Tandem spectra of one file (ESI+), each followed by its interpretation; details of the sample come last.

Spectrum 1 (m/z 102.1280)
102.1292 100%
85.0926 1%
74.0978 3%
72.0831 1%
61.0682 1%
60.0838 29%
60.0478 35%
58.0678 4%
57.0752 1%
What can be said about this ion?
Best ion formula, uncertain: C6H16N+. RT = 5.0 min

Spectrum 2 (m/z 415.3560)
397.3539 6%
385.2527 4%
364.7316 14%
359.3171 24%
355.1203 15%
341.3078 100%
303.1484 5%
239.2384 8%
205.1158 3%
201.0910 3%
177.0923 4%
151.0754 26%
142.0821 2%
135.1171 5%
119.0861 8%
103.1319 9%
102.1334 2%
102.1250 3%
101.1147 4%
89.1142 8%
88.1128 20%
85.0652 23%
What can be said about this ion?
The ion is C28H47O2+. A better scan would help confirm this. RT = 5.0 min

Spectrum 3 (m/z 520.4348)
520.4340 100% = precursor
503.4325 2%
503.3422 4%
503.3174 3%
503.3070 9%
502.3642 1%
419.2360 3%
386.2880 2%
239.2346 2%
184.0860 1%
171.1413 2%
154.1174 1%
130.1572 1%
102.1262 5%
101.1147 1%
101.1048 1%
100.1102 5%
89.0610 1%
88.1132 56% = C5H14N+
88.0764 8% = C4H10NO+
84.0818 1%
57.0687 1%
Annotation?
Best ion formula, uncertain: C30H59NNaO4+. Another ion of the same compound would help confirm this. Confidence 0.58. RT = 5.0 min

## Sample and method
Source: Homo sapiens
Method: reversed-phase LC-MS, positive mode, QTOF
Treatment: rest
Material: plasma
Clinical group: scleroderma with PAH
Dataset: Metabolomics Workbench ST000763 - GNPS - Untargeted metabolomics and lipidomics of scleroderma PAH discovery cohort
